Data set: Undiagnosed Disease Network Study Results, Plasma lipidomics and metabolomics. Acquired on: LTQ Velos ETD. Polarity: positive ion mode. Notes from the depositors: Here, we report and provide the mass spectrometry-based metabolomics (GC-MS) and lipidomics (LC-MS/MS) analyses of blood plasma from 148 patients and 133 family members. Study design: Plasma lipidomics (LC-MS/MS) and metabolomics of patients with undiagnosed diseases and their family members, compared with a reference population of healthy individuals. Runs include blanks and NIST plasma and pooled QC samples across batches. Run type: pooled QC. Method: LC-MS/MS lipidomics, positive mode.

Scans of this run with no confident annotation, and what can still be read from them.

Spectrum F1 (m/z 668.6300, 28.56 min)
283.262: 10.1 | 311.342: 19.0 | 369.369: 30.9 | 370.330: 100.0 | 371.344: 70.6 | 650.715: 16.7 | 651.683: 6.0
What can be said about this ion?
Ion formula probably C45H82NO2+. A better scan would help confirm this. Much of the strong signal is not assigned to this ion.

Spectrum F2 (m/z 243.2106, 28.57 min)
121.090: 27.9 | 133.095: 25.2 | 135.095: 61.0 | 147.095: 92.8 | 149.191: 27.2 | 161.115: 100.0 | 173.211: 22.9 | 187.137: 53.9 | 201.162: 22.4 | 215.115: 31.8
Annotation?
Composition C18H27+; not identified further. A better scan would help confirm this. Much of the strong signal is not assigned to this ion.

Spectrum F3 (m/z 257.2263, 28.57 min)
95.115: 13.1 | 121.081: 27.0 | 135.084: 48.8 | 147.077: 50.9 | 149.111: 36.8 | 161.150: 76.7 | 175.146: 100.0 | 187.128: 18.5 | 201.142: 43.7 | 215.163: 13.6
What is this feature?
Composition C19H29+; not identified further. A better scan would help confirm this. Much of the strong signal is not assigned to this ion.

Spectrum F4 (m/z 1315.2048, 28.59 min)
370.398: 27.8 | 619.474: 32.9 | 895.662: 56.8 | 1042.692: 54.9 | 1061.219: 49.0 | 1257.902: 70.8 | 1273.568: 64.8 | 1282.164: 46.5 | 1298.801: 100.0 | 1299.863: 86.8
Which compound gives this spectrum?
Composition C90H156NO4+; not identified further. This ion alone may not settle the call. Much of the strong signal is not assigned to this ion.

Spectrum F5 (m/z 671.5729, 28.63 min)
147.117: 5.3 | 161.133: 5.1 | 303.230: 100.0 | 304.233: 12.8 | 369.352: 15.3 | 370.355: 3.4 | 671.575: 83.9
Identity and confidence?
Tentatively the lipid CE 18:2 (C45H76O2, [M+Na]+). Estimated probability 0.57.
Peaks:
147.117 C11H15+
161.133 C12H17+
303.230 C18H32NaO2+
369.352 C27H45+
671.575 precursor

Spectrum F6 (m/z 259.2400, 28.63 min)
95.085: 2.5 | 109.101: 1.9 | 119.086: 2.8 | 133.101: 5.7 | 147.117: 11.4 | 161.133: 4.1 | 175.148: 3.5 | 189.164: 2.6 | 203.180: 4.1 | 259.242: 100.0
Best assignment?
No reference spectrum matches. No confident formula. By mass alone: 109.101 C8H13+, 95.085 C7H11+.

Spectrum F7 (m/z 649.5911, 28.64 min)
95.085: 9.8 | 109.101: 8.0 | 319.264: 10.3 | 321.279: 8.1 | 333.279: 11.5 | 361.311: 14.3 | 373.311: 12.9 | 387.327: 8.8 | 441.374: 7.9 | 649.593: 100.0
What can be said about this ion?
Tentatively the lipid CE 18:2 (C45H76O2, [M+H]+). Estimated probability 0.51.
Peaks:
95.085 C7H11+
109.101 C8H13+
319.264 C21H35O2+
321.279 C21H37O2+
333.279 C22H37O2+
361.311 C24H41O2+
373.311 C25H41O2+
387.327 C26H43O2+
441.374 C30H49O2+
649.593 precursor

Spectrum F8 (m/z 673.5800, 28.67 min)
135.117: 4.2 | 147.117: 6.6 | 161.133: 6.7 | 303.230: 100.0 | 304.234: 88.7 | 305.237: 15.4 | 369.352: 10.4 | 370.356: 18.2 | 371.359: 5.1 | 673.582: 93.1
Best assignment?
Tentatively the lipid CE 18:2 (C45H76O2, [M+Na]+). The selected precursor is its M+2 isotope peak. Estimated probability 0.50.

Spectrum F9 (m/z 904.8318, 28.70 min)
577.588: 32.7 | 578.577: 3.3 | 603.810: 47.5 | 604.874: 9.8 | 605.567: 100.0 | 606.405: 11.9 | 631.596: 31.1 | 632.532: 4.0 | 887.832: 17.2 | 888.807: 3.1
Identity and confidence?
Ion formula probably C57H110NO6+.

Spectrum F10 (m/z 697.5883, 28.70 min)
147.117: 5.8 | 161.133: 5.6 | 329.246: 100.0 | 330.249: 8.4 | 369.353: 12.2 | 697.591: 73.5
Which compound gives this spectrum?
Likely formula C47H78O2 ([M+Na]+, ion C47H78NaO2+). Likely class: Steroids and steroid derivatives. Estimated probability 0.95.
Peaks:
147.117 C11H15+
161.133 C12H17+
329.246 C20H34NaO2+
369.353 C27H45+
697.591 precursor

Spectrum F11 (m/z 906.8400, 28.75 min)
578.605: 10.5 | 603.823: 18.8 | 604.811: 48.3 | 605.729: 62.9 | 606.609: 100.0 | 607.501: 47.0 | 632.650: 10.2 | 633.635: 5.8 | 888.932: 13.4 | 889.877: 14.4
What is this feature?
Ion formula probably C57H110NO6+. The selected precursor is its M+2 isotope peak.

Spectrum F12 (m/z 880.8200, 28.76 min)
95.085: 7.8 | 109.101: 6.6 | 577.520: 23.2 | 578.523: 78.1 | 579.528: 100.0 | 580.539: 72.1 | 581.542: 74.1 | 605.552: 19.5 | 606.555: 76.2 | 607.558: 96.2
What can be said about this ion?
Composition C55H108NO6+; not identified further. The selected precursor is its M+2 isotope peak.

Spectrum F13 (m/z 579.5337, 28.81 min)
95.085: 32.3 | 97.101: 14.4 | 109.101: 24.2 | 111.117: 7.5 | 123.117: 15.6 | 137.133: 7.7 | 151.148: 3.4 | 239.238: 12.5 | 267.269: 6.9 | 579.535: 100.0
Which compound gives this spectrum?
Ion formula probably C37H71O4+.
Peaks:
95.085 C7H11+
97.101 C7H13+
109.101 C8H13+
111.117 C8H15+
123.117 C9H15+
137.133 C10H17+
151.148 C11H19+
239.238 C16H31O+
267.269 C18H35O+
579.535 precursor

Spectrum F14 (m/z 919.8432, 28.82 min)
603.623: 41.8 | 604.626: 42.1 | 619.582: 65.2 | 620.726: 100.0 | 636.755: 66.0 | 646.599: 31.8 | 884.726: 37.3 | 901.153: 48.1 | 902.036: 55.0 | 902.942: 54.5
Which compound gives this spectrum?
Ion formula probably C57H111N2O6+. This ion alone may not settle the call.

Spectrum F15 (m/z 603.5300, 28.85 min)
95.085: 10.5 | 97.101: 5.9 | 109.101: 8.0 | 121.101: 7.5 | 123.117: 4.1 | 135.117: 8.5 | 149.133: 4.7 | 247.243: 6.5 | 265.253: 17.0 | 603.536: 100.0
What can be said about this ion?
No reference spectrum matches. No confident formula. By mass alone: 149.133 C11H17+, 135.117 C10H15+, 123.117 C9H15+, 121.101 C9H13+, 109.101 C8H13+, 97.101 C7H13+, 95.085 C7H11+.
